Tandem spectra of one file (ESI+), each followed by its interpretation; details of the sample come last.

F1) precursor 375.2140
'69.0701': 5 [C5H9+]
'71.0857': 5 [C5H11+]
'81.0699': 2 [C6H9+]
'93.0699': 3 [C7H9+]
'95.0855': 3 [C7H11+]
'157.1009': 3 [C12H13+]
'249.1628': 3 [C19H21+]
'251.1253': 25 [C12H20NaO4+]
'289.1772': 29 [C16H26NaO3+ loss of C4H6O2]
'375.2138': 100 [C20H32NaO5+ (precursor)]
Interpretation: C20H32NaO5+; most likely C20H32O5 as [M+Na]+. No structure assigned. A better scan would help confirm this. Elutes at 6.1 min.
Ranked candidates for C20H32O5 [M+Na]+: PGI2, CCCCCC(O)C=CC1C(O)CC2OC(=CCCCC(=O)O)CC21, p=20% | Thromboxane A2, CCCCCC(O)C=CC1OC2CC(O2)C1CC=CCCCC(=O)O, p=6% | C=C(C)C(=O)OC1CC2CC(C3(OC(C)C(C)(C)O)CCCC3)C1O2, p=5% | Prostaglandin H2, CCCCCC(O)C=CC1C2CC(OO2)C1CC=CCCCC(=O)O, p=4% | not listed, p=65%

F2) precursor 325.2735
'67.0546': 43 [C5H7+]
'71.0858': 100 [C5H11+]
'81.0700': 72 [C6H9+]
'95.0854': 78 [C7H11+]
'97.1011': 35 [C7H13+]
'99.0804': 92 [C6H11O+]
'107.0854': 34 [C8H11+]
'109.1011': 44 [C8H13+]
'147.1167': 56
'279.2318': 61 [C18H31O2+ loss of C2H6O]
Interpretation: C20H37O3+; most likely C20H36O3 as [M+H]+. No structure assigned. Likely class: Fatty Acyls. Elutes at 6.2 min.

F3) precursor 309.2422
'67.0545': 65 [C5H7+]
'71.0857': 87 [C5H11+]
'81.0700': 58 [C6H9+]
'93.0698': 61 [C7H9+]
'95.0855': 43 [C7H11+]
'99.0803': 76 [C6H11O+]
'107.0854': 54 [C8H11+]
'125.0960': 45 [C8H13O+]
'151.1116': 59 [C10H15O+]
'277.2159': 100 [C18H29O2+ loss of CH4O]
Interpretation: Tentatively the lipid FA 18:3;O methyl ester (C19H32O3, [M+H]+). Elutes at 6.2 min.

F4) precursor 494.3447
'391.2821': 20 [C22H40NaO4+]
'407.2765': 100 [C22H40NaO5+ loss of C4H9NO]
'494.3453': 33 [C26H49NNaO6+ (precursor)]
Interpretation: Best ion formula, uncertain: C26H49NNaO6+. A better scan would help confirm this. Elutes at 6.3 min.

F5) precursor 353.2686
'67.0545': 68 [C5H7+]
'81.0700': 100 [C6H9+]
'93.0698': 57 [C7H9+]
'95.0855': 90 [C7H11+]
'107.0855': 52 [C8H11+]
'109.1011': 46 [C8H13+]
'121.1011': 49
'135.1167': 43
'243.2107': 42 [C18H27+]
'261.2211': 94 [C18H29O+ loss of C3H8O3]
Interpretation: Tentatively the lipid MG 18:3 (C21H36O4, [M+H]+). Elutes at 6.3 min.

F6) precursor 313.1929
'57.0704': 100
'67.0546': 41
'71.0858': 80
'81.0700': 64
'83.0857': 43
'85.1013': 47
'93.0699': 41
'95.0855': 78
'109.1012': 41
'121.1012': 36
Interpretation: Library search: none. No confident formula. Low-mass fragments fit 109.1012 C8H13+, 95.0855 C7H11+, 93.0699 C7H9+, 85.1013 C6H13+, 83.0857 C6H11+, 81.0700 C6H9+, 71.0858 C5H11+, 67.0546 C5H7+. Elutes at 6.3 min.

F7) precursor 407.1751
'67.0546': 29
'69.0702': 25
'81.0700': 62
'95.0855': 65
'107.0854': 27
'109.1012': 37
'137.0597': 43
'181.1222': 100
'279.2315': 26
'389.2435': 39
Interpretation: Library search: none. No confident formula. Low-mass fragments fit 137.0597 C8H9O2+, 109.1012 C8H13+, 107.0854 C8H11+, 95.0855 C7H11+, 81.0700 C6H9+, 69.0702 C5H9+, 67.0546 C5H7+. Elutes at 6.3 min.

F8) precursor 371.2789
'67.0545': 68 [C5H7+]
'69.0702': 45 [C5H9+]
'71.0858': 43 [C5H11+]
'81.0700': 100 [C6H9+]
'95.0855': 84 [C7H11+]
'109.1011': 68 [C8H13+]
'135.1167': 51
'261.2210': 51 [C18H29O+]
'279.2316': 95 [C18H31O2+ loss of C3H8O3]
'353.2684': 79 [C21H37O4+ loss of H2O]
Interpretation: C21H39O5+; most likely C21H38O5 as [M+H]+. No structure assigned. Elutes at 6.4 min.

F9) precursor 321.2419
'67.0545': 11 [C5H7+]
'81.0700': 20 [C6H9+]
'95.0856': 19 [C7H11+]
'243.0653': 24
'253.0261': 13
'257.0804': 26
'275.2003': 16 [C18H27O2+ loss of C2H6O]
'277.2165': 13 [C18H29O2+ loss of C2H4O]
'285.0753': 14
'321.2422': 100 [C20H33O3+ (precursor)]
Interpretation: Composition C20H33O3+; not identified further. Elutes at 6.5 min.

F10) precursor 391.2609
'55.0547': 34 [C4H7+]
'67.0545': 43 [C5H7+]
'69.0702': 73 [C5H9+]
'81.0700': 83 [C6H9+]
'83.0856': 57 [C6H11+]
'95.0855': 84 [C7H11+]
'97.1011': 43 [C7H13+]
'109.1011': 50 [C8H13+]
'133.1010': 27
'391.2599': 100 [C22H40KO3+ (precursor)]
Interpretation: Best ion formula, uncertain: C22H40KO3+. Another ion of the same compound would help confirm this. Elutes at 6.6 min.

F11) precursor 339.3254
'57.0339': 27 [C3H5O+]
'57.0703': 51 [C4H9+]
'67.0545': 45 [C5H7+]
'69.0702': 54 [C5H9+]
'71.0858': 32 [C5H11+]
'81.0700': 85 [C6H9+]
'83.0856': 48 [C6H11+]
'95.0855': 100 [C7H11+]
'97.1012': 39 [C7H13+]
'109.1011': 52 [C8H13+]
Interpretation: [M+H-H2O]+ of C22H44O3; a weak lead is 8-hydroxydocosanoic acid, CCCCCCCCCCCCCCC(O)CCCCCCC(=O)O or something close to it. Likely class: Fatty Acyls. Elutes at 6.6 min.

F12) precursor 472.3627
'60.0812': 20 [C3H10N+]
'143.0338': 12 [C6H7O4+]
'157.0496': 9 [C7H9O4+]
'171.0651': 20 [C8H11O4+]
'245.2262': 10 [C18H29+]
'307.2629': 20 [C20H35O2+]
'353.2683': 22 [C21H37O4+]
'367.2841': 100 [C22H39O4+]
'413.2893': 33 [C23H41O6+ loss of C3H9N]
'472.3629': 93 [C26H50NO6+ (precursor)]
Interpretation: Best ion formula, uncertain: C26H50NO6+. Another ion of the same compound would help confirm this. Elutes at 6.7 min.

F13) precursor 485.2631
'55.0547': 4 [C4H7+]
'67.0545': 9 [C5H7+]
'69.0702': 8 [C5H9+]
'81.0700': 13 [C6H9+]
'83.0856': 5 [C6H11+]
'95.0855': 11 [C7H11+]
'109.1012': 5 [C8H13+]
'148.9973': 100 [C2H7NaO4P+]
'337.2735': 25 [C21H37O3+]
'485.2633': 26 [C23H43NaO7P+ (precursor)]
Interpretation: [M+Na]+ of C23H43O7P; a weak lead is CCCCCC=CCC=CCCCCCCCC(=O)OCC(O)COP(=O)(O)OCC or something close to it. Likely class: Glycerophospholipids. Elutes at 6.7 min.
Ranked candidates for C23H43O7P [M+Na]+: CCCCCC=CCC=CCCCCCCCC(=O)OCC(O)COP(=O)(O)OCC, p=38% | CCCCCC=CCC=CCCCCCCCC(=O)OCC(O)COP(=O)(OC)OC (in silico), p=8% | not listed, p=54%

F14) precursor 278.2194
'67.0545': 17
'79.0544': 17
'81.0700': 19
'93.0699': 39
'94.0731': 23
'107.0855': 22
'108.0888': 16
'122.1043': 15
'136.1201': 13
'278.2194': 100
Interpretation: Composition C18H29O2+; not identified further. The selected precursor is its M+1 isotope peak. Elutes at 6.7 min.

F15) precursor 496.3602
'393.2971': 17 [C22H42NaO4+]
'409.2921': 100 [C22H42NaO5+ loss of C4H9NO]
'496.3602': 35 [C26H51NNaO6+ (precursor)]
Interpretation: Best ion formula, uncertain: C26H51NNaO6+. A better scan would help confirm this. Elutes at 6.7 min.

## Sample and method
Source given for the study: environmental samples
Acquired on: Q Exactive
Study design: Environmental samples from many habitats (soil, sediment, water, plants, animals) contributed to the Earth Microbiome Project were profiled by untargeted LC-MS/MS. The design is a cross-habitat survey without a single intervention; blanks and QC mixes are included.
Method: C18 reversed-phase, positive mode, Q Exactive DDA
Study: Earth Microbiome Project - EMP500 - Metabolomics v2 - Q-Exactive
